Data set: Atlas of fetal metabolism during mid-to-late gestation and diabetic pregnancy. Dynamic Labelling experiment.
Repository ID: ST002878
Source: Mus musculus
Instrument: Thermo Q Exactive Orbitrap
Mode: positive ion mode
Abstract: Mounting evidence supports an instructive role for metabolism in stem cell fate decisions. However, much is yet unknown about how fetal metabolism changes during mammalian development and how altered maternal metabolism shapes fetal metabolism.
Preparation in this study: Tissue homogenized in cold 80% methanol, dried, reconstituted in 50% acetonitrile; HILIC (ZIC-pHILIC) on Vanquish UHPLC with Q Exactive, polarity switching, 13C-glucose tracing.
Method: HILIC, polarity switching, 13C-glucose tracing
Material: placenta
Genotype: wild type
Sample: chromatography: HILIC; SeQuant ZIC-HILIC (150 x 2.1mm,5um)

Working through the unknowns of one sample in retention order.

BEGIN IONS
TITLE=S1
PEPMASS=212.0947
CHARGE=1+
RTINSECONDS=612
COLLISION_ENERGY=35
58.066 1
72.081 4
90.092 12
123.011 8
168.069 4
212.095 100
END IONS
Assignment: Ion formula C7H18NO4S+; adduct and structure open. Likely class: Organic sulfonic acids and derivatives.
Peak assignments: 58.066: C3H8N+; 72.081: C4H10N+; 90.092: C4H12NO+; 123.011: C3H7O3S+ (C4H11NO lost); 168.069: C5H14NO3S+ (C2H4O lost); 212.095: precursor
Candidates for C7H17NO4S [M+H]+, with the chance of each: C[N+](C)(CCO)CCCS(=O)(=O)[O-], p=0.30; other, p=0.70

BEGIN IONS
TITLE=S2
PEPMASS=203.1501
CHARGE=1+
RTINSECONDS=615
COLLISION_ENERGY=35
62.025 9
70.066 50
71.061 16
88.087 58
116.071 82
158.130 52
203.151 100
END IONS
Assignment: Tentatively Symmetric dimethylarginine, CN=C(NC)NCCCC(N)C(=O)O or a related isomer (C8H18N4O2, [M+H]+). Likely class: Carboxylic acids and derivatives.
Peak assignments: 70.066: C4H8N+; 71.061: C3H7N2+; 88.087: C3H10N3+; 116.071: C5H10NO2+ (C3H9N3 lost); 158.130: C7H16N3O+ (CH3NO lost); 203.151: precursor
Candidates for C8H18N4O2 [M+H]+, with the chance of each: Symmetric dimethylarginine, CN=C(NC)NCCCC(N)C(=O)O, p=0.26; N,N-dimethylarginine, [H]N=C(NCCCC(N)C(=O)O)N(C)C, p=0.12; other, p=0.62

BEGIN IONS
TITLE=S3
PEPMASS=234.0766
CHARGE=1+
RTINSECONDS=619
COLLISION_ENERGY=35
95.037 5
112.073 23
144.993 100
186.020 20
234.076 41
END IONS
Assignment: [M+Na]+ of C7H17NO4S; best candidate, uncertain: C[N+](C)(CCO)CCCS(=O)(=O)[O-].
Peak assignments: 112.073: C4H11NNaO+; 144.993: C3H6NaO3S+ (C4H11NO lost); 234.076: precursor
Candidates for C7H17NO4S [M+Na]+, with the chance of each: C[N+](C)(CCO)CCCS(=O)(=O)[O-], p=0.52; other, p=0.48

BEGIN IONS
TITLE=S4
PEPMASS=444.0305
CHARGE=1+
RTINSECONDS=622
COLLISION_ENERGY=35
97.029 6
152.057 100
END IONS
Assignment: Tentatively Guanosine diphosphate, Nc1nc(=O)c2ncn(C3OC(COP(=O)(O)OP(=O)(O)O)C(O)C3O)c2[nH]1 or a related isomer (C10H15N5O11P2, [M+H]+). Likely class: Purine nucleotides.
Peak assignments: 97.029: C5H5O2+; 152.057: C5H6N5O+
Candidates for C10H15N5O11P2 [M+H]+, with the chance of each: Guanosine diphosphate, Nc1nc(=O)c2ncn(C3OC(COP(=O)(O)OP(=O)(O)O)C(O)C3O)c2[nH]1, p=0.44; Nc1nc2c(ncn2C2OC(CO)C(OP(=O)(O)OP(=O)(O)O)C2O)c(=O)[nH]1, p=0.04; other, p=0.52

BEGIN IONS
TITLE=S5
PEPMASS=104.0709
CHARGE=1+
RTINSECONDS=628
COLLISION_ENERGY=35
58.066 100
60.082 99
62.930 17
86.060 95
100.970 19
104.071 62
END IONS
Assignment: Ion formula C4H10NO2+; adduct and structure open.
Peak assignments: 58.066: C3H8N+ (CH2O2 lost); 60.082: C3H10N+ (CO2 lost); 86.060: C4H8NO+ (H2O lost); 104.071: precursor
Candidates, with the chance of each: gamma-Butyrolactone, O=C1CCCO1 as [M+NH4]+, p=0.27; 1-amino-1-hydroxybutan-2-one, CCC(=O)C(N)O as [M+H]+, p=0.04; other, p=0.69

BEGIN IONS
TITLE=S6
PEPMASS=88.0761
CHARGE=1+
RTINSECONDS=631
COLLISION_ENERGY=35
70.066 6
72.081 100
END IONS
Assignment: Ion formula C4H10NO+; adduct and structure open.

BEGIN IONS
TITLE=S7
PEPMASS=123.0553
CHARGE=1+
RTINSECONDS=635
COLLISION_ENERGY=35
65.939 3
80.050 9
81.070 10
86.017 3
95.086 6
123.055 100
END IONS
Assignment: Ion formula C6H7N2O+; adduct and structure open. This scan alone may not settle the call.

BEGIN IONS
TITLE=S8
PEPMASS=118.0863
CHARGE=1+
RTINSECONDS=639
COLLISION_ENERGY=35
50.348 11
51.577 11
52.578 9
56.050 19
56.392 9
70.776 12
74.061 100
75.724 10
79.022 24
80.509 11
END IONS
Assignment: Ion formula C5H12NO2+; adduct and structure open.
Peak assignments: 56.050: C3H6N+ (C2H6O2 lost); 74.061: C3H8NO+ (C2H4O lost)

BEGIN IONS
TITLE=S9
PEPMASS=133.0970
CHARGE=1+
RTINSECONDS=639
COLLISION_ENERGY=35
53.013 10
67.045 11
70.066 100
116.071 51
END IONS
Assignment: C5H13N2O2+; most likely C5H12N2O2 as [M+H]+. No structure assigned. Likely class: Carboxylic acids and derivatives.
Peak assignments: 53.013: C2HN2+ (C3H12O2 lost); 70.066: C4H8N+ (CH5NO2 lost); 116.071: C5H10NO2+ (NH3 lost)
Candidates for C5H12N2O2 [M+H]+, with the chance of each: Ornithine, NCCCC(N)C(=O)O, p=0.27; other, p=0.73

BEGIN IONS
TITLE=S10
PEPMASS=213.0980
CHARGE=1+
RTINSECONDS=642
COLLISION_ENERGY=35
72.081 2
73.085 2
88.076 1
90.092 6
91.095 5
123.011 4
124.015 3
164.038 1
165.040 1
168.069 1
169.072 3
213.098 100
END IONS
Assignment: Ion formula C7H18NO4S+; adduct and structure open. Likely class: Organic sulfonic acids and derivatives. The selected precursor is its M+1 isotope peak.

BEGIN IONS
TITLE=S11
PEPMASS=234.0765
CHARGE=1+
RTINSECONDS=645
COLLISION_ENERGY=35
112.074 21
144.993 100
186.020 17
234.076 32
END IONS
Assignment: [M+Na]+ of C7H17NO4S; best candidate, uncertain: C[N+](C)(CCO)CCCS(=O)(=O)[O-]. Likely class: Organic sulfonic acids and derivatives.
Peak assignments: 112.074: C4H11NNaO+; 144.993: C3H6NaO3S+ (C4H11NO lost); 234.076: precursor
Candidates for C7H17NO4S [M+Na]+, with the chance of each: C[N+](C)(CCO)CCCS(=O)(=O)[O-], p=0.53; other, p=0.47

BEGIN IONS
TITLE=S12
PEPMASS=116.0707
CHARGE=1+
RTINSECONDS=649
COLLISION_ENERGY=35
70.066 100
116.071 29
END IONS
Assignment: Best structure, with high confidence: Proline, O=C(O)C1CCCN1 (C5H9NO2, [M+H]+). Likely class: Carboxylic acids and derivatives.
Peak assignments: 70.066: C4H8N+ pyrrolinium (proline/pyrrolidine immonium); 116.071: precursor
Candidates for C5H9NO2 [M+H]+, with the chance of each: Proline, O=C(O)C1CCCN1, p=0.92; other, p=0.08

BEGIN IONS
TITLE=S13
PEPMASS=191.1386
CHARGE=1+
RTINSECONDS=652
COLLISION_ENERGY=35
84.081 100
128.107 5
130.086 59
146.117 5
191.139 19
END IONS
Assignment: [M+H]+ of C8H18N2O3, probably 2-amino-6-(2-hydroxyethylamino)hexanoic acid, NC(CCCCNCCO)C(=O)O. Likely class: Carboxylic acids and derivatives.
Peak assignments: 84.081: C5H10N+; 128.107: C7H14NO+ (CH5NO2 lost); 130.086: C6H12NO2+ (*CCCCC(N)C(=O)O); 146.117: C7H16NO2+ (CH3NO lost); 191.139: precursor
Candidates for C8H18N2O3 [M+H]+, with the chance of each: 2-amino-6-(2-hydroxyethylamino)hexanoic acid, NC(CCCCNCCO)C(=O)O, p=0.74; other, p=0.26

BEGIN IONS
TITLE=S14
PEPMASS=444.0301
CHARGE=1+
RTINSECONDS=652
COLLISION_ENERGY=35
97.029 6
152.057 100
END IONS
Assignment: [M+H]+ of C10H15N5O11P2, probably Guanosine diphosphate, Nc1nc(=O)c2ncn(C3OC(COP(=O)(O)OP(=O)(O)O)C(O)C3O)c2[nH]1. Likely class: Purine nucleotides.
Peak assignments: 97.029: C5H5O2+; 152.057: C5H6N5O+ protonated guanine
Candidates for C10H15N5O11P2 [M+H]+, with the chance of each: Guanosine diphosphate, Nc1nc(=O)c2ncn(C3OC(COP(=O)(O)OP(=O)(O)O)C(O)C3O)c2[nH]1, p=0.74; other, p=0.26

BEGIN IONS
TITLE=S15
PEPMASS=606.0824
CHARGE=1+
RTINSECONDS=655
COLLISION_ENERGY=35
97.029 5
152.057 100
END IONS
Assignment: C16H26N5O16P2+; most likely C16H25N5O16P2 as [M+H]+. No structure assigned. Likely class: Purine nucleotides.
Peak assignments: 97.029: C5H5O2+; 152.057: C5H6N5O+
Candidates for C16H25N5O16P2 [M+H]+, with the chance of each: Guanosine diphosphate mannose, Nc1nc2c(ncn2C2OC(COP(=O)(O)OP(=O)(O)OC3OC(CO)C(O)C(O)C3O)C(O)C2O)c(=O)[nH]1, p=0.30; Nc1nc2c(ncn2C2OC(COP(=O)(OC(CO)C(O)C(O)C(O)C=O)OP(=O)(O)O)C(O)C2O)c(=O)[nH]1, p=0.03; other, p=0.67

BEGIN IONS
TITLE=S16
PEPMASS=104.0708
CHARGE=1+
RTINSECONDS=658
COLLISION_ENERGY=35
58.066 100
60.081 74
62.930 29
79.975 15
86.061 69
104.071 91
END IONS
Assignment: C4H10NO2+; most likely C4H9NO2 as [M+H]+. No structure assigned.
Peak assignments: 58.066: C3H8N+ (CH2O2 lost); 60.081: C3H10N+ (CO2 lost); 86.061: C4H8NO+ (H2O lost); 104.071: precursor
Candidates for C4H9NO2 [M+H]+, with the chance of each: 1-[hydroxy(methyl)amino]propan-2-one, CC(=O)CN(C)O, p=0.05; 1-amino-1-hydroxybutan-2-one, CCC(=O)C(N)O, p=0.04; 3-aminoisobutanoic acid, CC(CN)C(=O)O, p=0.03; other, p=0.88

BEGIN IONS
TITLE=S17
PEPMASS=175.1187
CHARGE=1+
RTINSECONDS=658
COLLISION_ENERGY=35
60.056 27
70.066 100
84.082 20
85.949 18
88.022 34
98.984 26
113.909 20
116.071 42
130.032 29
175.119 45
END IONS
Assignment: [M+H]+ of C6H14N4O2; probably Arginine, NC(N)=NCCCC(N)C(=O)O or a near isomer.
Peak assignments: 70.066: C4H8N+; 84.082: C5H10N+ (CH5N3O2 lost); 116.071: C5H10NO2+ (CH5N3 lost); 175.119: precursor
Candidates for C6H14N4O2 [M+H]+, with the chance of each: Arginine, NC(N)=NCCCC(N)C(=O)O, p=0.42; other, p=0.58

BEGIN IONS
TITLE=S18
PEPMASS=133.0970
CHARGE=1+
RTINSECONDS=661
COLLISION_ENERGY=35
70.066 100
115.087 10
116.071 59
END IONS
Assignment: [M+H]+ of C5H12N2O2, probably Ornithine, NCCCC(N)C(=O)O. Likely class: Carboxylic acids and derivatives.
Peak assignments: 70.066: C4H8N+ (CH5NO2 lost); 115.087: C5H11N2O+ (H2O lost); 116.071: C5H10NO2+ (NH3 lost)
Candidates for C5H12N2O2 [M+H]+, with the chance of each: Ornithine, NCCCC(N)C(=O)O, p=0.83; other, p=0.17

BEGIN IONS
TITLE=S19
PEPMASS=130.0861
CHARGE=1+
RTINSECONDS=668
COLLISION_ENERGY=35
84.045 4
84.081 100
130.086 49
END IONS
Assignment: C6H12NO2+; most likely C6H11NO2 as [M+H]+. No structure assigned.
Peak assignments: 84.045: C4H6NO+ (C2H6O lost); 84.081: C5H10N+ (CH2O2 lost); 130.086: precursor
Candidates for C6H11NO2 [M+H]+, with the chance of each: Pipecolic acid, O=C(O)C1CCCCN1, p=0.10; other, p=0.90

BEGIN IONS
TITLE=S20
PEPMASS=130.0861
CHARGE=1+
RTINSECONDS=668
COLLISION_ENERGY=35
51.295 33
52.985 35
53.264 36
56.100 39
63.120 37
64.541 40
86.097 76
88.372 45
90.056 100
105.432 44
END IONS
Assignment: Ion formula C6H12NO2+; adduct and structure open. Some main peaks are unassigned, so the spectrum may be mixed.

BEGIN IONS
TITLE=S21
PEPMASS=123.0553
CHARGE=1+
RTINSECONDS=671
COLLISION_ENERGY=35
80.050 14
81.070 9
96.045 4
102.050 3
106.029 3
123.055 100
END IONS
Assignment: [M+H]+ of C6H6N2O, probably Nicotinamide, NC(=O)c1cccnc1. Likely class: Pyridines and derivatives.
Peak assignments: 80.050: C5H6N+ (HNCO lost); 96.045: C5H6NO+ (HCN lost); 106.029: C6H4NO+ (NH3 lost); 123.055: precursor
Candidates for C6H6N2O [M+H]+, with the chance of each: Nicotinamide, NC(=O)c1cccnc1, p=0.75; 4H-pyridine-4-carboxamide, NC(=O)C1C=C=NC=C1, p=0.13; 5-methanimidoyl-1H-pyridin-2-one, N=Cc1ccc(=O)[nH]c1, p=0.05; other, p=0.07

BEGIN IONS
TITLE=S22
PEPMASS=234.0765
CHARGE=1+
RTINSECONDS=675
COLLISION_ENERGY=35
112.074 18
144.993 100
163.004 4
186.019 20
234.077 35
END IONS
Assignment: [M+Na]+ of C7H17NO4S; best candidate, uncertain: C[N+](C)(CCO)CCCS(=O)(=O)[O-]. Likely class: Organic sulfonic acids and derivatives.
Peak assignments: 112.074: C4H11NNaO+; 144.993: C3H6NaO3S+ (C4H11NO lost); 163.004: C3H8NaO4S+ (C4H9N lost); 234.077: precursor
Candidates for C7H17NO4S [M+Na]+, with the chance of each: C[N+](C)(CCO)CCCS(=O)(=O)[O-], p=0.52; other, p=0.48

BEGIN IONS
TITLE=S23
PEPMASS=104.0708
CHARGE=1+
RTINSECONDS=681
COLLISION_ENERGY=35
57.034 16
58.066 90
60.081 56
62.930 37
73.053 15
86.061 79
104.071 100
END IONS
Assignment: [M+H]+ of C4H9NO2; probably 3-aminoisobutanoic acid, CC(CN)C(=O)O or a near isomer.
Peak assignments: 57.034: C3H5O+ (CH5NO lost); 58.066: C3H8N+ (CH2O2 lost); 60.081: C3H10N+ (CO2 lost); 86.061: C4H8NO+ (H2O lost); 104.071: precursor
Candidates for C4H9NO2 [M+H]+, with the chance of each: 3-aminoisobutanoic acid, CC(CN)C(=O)O, p=0.45; other, p=0.55

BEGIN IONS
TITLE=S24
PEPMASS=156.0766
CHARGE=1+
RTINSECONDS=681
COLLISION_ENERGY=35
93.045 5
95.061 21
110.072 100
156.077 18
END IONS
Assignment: C6H10N3O2+; most likely C6H9N3O2 as [M+H]+. No structure assigned.
Peak assignments: 93.045: C5H5N2+ (CH5NO2 lost); 95.061: C5H7N2+ (CH3NO2 lost); 110.072: C5H8N3+ (CH2O2 lost); 156.077: precursor
Candidates for C6H9N3O2 [M+H]+, with the chance of each: histidine, NC(Cc1c[nH]cn1)C(=O)O, p=0.38; 3-Imidazolyl-alanine, NC(Cc1ncc[nH]1)C(=O)O, p=0.05; other, p=0.57

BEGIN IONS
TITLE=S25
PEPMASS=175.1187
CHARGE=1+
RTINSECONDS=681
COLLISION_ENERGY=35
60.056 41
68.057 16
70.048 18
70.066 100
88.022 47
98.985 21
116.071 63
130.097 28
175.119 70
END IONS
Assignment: [M+H]+ of C6H14N4O2; best candidate, uncertain: Arginine, NC(N)=NCCCC(N)C(=O)O. Likely class: Carboxylic acids and derivatives.
Peak assignments: 70.066: C4H8N+; 116.071: C5H10NO2+ (CH5N3 lost); 130.097: C5H12N3O+ (CH3NO lost); 175.119: precursor
Candidates for C6H14N4O2 [M+H]+, with the chance of each: Arginine, NC(N)=NCCCC(N)C(=O)O, p=0.67; other, p=0.33

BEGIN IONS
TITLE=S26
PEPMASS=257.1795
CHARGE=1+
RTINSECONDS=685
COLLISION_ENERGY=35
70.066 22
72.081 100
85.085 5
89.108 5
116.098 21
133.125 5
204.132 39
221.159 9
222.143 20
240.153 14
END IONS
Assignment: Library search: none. No formula scored well. Mass differences fit NH3 to 240.153, H2O + NH3 to 222.143. Small ions: 72.081 C4H10N+, 70.066 C4H8N+.

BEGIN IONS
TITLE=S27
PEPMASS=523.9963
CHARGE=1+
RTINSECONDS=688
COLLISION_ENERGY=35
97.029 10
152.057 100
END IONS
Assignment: [M+H]+ of C10H16N5O14P3, probably Guanosine triphosphate, Nc1nc2c(ncn2C2OC(COP(=O)(O)OP(=O)(O)OP(=O)(O)O)C(O)C2O)c(=O)[nH]1. Likely class: Purine nucleotides.
Peak assignments: 97.029: C5H5O2+; 152.057: C5H6N5O+ protonated guanine
Candidates for C10H16N5O14P3 [M+H]+, with the chance of each: Guanosine triphosphate, Nc1nc2c(ncn2C2OC(COP(=O)(O)OP(=O)(O)OP(=O)(O)O)C(O)C2O)c(=O)[nH]1, p=0.71; other, p=0.29

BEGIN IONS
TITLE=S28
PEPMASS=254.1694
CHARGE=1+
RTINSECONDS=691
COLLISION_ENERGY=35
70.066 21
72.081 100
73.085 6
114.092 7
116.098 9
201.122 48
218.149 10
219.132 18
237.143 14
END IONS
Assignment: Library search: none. Ranked ion formulas (unconfirmed): C9H24N3O5+ (score 0.14, explains 60%). Mass differences fit NH3 to 237.143, H2O + NH3 to 219.132. Small ions: 72.081 C4H10N+, 70.066 C4H8N+.

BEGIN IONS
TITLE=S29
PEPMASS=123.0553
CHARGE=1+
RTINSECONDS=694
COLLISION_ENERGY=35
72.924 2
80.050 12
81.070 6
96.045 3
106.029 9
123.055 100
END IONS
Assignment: [M+H]+ of C6H6N2O; probably Nicotinamide, NC(=O)c1cccnc1 or a near isomer.
Peak assignments: 80.050: C5H6N+ (HNCO lost); 96.045: C5H6NO+ (HCN lost); 106.029: C6H4NO+ (NH3 lost); 123.055: precursor
Candidates for C6H6N2O [M+H]+, with the chance of each: Nicotinamide, NC(=O)c1cccnc1, p=0.42; 4H-pyridine-4-carboxamide, NC(=O)C1C=C=NC=C1, p=0.13; 5-methanimidoyl-1H-pyridin-2-one, N=Cc1ccc(=O)[nH]c1, p=0.04; other, p=0.41
